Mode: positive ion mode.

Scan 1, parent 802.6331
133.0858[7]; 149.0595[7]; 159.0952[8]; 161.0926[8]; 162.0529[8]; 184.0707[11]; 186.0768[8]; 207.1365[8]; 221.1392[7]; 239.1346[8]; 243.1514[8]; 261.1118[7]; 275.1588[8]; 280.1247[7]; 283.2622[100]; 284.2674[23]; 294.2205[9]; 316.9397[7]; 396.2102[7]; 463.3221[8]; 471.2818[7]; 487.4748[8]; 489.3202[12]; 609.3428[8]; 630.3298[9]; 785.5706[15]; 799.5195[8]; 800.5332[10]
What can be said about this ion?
Tentatively the lipid PC 37:1 (C45H88NO8P, [M+H]+). It comes off at 7.5 min.
Peaks:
  487.4748 C30H63O4+
  283.2622 C18H35O2+
  261.1118 C15H17O4+
  207.1365 C13H19O2+
  186.0768 C8H12NO4+
  184.0707 C5H15NO4P+
  162.0529 C9H8NO2+
  149.0595 C9H9O2+

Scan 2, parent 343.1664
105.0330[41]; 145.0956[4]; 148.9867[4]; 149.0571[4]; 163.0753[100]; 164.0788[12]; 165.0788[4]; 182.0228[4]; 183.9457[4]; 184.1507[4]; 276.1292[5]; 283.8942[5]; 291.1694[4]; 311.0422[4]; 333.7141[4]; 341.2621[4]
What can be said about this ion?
Best ion formula, uncertain: C19H23N2O4+. A better scan would help confirm this. It comes off at 7.5 min.
Peaks:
  163.0753 C10H11O2+
  105.0330 C7H5O+

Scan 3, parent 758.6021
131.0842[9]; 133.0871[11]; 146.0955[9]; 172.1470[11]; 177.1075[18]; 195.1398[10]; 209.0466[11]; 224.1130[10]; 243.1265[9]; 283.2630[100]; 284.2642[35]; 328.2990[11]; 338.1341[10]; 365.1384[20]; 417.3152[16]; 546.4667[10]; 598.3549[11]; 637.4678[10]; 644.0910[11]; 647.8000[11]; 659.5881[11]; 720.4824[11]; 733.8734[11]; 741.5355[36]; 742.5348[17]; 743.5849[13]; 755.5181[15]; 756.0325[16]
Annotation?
Best ion formula, uncertain: C43H85NO7P+. A better scan would help confirm this. It comes off at 7.5 min.

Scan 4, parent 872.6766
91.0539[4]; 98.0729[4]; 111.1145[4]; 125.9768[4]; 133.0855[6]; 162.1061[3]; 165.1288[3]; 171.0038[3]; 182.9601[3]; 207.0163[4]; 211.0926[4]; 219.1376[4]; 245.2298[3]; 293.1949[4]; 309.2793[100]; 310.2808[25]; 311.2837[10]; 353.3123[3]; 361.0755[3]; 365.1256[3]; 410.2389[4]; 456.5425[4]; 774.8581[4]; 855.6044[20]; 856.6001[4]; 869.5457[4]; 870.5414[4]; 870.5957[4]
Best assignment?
Best ion formula, uncertain: C49H95NO9P+. This ion alone may not settle the call. It comes off at 7.6 min.
Peaks:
  309.2793 C20H37O2+

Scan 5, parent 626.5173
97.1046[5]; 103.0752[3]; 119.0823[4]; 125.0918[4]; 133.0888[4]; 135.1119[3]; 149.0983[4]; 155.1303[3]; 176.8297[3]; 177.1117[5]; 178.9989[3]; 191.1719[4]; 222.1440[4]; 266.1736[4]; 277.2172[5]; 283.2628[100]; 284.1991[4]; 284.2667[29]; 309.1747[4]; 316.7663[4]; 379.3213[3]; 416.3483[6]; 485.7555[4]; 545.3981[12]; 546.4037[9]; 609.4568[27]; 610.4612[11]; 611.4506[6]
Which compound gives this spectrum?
Best ion formula, uncertain: C33H72NO9+. It comes off at 7.6 min.
Peaks:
  283.2628 C18H35O2+
  277.2172 C18H29O2+
  266.1736 C15H24NO3+
Ranked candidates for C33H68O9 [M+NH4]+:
  CCCCCCCCCCCCCCCCCOCCOCCOCCOCCOCCOCCOCCOCCO (0.25)
  CCCCCCCCCCCCCCCCOCCOCCOCCOCCOCCOCCOCCOCCOC (0.03)
  something else (0.72)

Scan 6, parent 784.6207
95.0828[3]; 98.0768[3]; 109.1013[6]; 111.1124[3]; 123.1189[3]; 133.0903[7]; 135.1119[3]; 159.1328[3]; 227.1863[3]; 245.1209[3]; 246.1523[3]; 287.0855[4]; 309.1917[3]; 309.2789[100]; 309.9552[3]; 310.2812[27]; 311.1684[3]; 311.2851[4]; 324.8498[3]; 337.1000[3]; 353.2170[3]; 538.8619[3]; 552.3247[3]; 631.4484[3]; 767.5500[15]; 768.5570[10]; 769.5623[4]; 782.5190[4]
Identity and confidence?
Tentatively the lipid PE 40:1 (C45H88NO8P, [M+H-H2O]+). It comes off at 7.7 min.
Peaks:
  309.2789 C20H37O2+
  109.1013 C8H13+

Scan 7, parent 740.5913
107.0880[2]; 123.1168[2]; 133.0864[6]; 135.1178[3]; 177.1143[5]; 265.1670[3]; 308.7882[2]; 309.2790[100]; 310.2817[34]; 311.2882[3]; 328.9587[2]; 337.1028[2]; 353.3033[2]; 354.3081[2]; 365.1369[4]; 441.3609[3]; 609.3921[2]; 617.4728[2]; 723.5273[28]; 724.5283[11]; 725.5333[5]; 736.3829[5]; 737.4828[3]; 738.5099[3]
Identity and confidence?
Best ion formula, uncertain: C43H83NO6P+. This ion alone may not settle the call. It comes off at 7.7 min.
Peaks:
  309.2790 C20H37O2+

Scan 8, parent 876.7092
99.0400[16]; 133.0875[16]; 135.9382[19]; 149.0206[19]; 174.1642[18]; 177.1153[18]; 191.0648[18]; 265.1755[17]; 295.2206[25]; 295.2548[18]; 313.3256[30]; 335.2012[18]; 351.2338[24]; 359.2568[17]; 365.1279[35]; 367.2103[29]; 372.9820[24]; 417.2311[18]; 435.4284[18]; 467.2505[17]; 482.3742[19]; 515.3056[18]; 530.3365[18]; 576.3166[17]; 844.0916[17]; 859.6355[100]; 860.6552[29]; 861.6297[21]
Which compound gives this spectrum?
Best ion formula, uncertain: C56H94NO6+. A better scan would help confirm this. It comes off at 7.8 min.

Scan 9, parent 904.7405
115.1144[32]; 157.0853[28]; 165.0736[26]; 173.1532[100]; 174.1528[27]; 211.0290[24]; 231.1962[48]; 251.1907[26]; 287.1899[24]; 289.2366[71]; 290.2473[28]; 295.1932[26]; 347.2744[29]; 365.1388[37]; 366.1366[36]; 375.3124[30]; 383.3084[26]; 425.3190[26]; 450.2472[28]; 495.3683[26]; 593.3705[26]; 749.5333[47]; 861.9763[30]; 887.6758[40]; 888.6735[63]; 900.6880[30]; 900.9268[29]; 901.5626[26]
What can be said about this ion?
Best ion formula, uncertain: C58H98NO6+. It comes off at 7.9 min.

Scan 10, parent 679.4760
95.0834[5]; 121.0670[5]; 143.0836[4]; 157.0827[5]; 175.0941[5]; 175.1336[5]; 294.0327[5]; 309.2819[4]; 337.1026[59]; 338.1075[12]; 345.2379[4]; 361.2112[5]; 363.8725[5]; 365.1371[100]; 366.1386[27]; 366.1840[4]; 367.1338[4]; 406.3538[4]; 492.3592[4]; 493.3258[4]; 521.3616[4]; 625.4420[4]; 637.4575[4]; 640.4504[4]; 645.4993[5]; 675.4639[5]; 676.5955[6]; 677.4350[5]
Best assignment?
Best ion formula, uncertain: C37H68NaO9+. This ion alone may not settle the call. It comes off at 8.1 min.

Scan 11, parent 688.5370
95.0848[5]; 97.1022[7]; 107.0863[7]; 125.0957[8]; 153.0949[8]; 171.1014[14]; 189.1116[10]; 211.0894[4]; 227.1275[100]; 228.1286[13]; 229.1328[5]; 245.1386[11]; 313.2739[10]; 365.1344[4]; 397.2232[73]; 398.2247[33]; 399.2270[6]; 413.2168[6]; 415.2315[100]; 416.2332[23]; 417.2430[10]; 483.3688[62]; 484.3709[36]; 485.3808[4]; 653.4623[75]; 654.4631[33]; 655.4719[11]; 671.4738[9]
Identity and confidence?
Best ion formula, uncertain: C38H74NO9+. Much of the strong signal is not assigned to this ion. It comes off at 8.3 min.

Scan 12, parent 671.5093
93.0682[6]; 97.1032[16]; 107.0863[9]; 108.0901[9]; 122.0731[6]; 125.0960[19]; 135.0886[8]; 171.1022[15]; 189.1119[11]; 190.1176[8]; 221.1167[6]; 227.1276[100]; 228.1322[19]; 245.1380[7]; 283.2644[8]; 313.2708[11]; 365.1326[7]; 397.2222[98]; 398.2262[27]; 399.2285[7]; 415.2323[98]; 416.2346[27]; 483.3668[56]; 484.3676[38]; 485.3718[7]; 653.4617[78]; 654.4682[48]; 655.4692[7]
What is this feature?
Best ion formula, uncertain: C38H71O9+. It comes off at 8.3 min.
Peaks:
  483.3668 C28H51O6+
  415.2323 C21H35O8+
  313.2708 C19H37O3+
  283.2644 C18H35O2+
  245.1380 C12H21O5+
  227.1276 C12H19O4+
  221.1167 C13H17O3+
  189.1119 C9H17O4+
  171.1022 C9H15O3+
  125.0960 C8H13O+
  107.0863 C8H11+
  93.0682 C7H9+

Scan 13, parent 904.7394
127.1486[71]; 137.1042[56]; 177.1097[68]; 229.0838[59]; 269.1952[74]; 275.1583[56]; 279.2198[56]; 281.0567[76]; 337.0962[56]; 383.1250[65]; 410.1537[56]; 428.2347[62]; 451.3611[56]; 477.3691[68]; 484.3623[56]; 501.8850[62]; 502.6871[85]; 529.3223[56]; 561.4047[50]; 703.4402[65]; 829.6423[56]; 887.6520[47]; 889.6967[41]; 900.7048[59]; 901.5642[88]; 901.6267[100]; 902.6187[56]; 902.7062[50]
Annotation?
Best ion formula, uncertain: C58H98NO6+. It comes off at 8.4 min.

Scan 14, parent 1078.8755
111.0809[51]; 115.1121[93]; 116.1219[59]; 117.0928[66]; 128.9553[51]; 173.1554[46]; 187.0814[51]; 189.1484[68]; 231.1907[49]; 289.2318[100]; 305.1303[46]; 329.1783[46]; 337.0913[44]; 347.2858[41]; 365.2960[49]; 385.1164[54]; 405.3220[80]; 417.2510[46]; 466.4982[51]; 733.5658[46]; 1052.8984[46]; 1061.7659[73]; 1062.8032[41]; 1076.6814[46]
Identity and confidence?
Best ion formula, uncertain: C71H116NO6+. A better scan would help confirm this. It comes off at 8.5 min.
Peaks:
  733.5658 C48H77O5+
  466.4982 C31H64NO+
  417.2510 C32H33+
  385.1164 C28H17O2+
  305.1303 C24H17+
  189.1484 C10H21O3+
  115.1121 C7H15O+
  111.0809 C7H11O+

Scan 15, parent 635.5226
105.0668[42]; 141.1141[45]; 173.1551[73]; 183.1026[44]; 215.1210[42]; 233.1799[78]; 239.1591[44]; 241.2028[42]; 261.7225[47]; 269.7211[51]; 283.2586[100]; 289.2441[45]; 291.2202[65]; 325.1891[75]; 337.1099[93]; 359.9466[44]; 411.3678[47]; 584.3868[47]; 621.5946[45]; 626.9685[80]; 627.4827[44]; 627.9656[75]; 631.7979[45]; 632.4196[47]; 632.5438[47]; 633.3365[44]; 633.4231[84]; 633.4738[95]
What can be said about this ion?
Best ion formula, uncertain: C39H71O6+. A better scan would help confirm this. It comes off at 9.0 min.

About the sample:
Organism or sample type: Homo sapiens
MS platform: maXis
Material: skin swab
Data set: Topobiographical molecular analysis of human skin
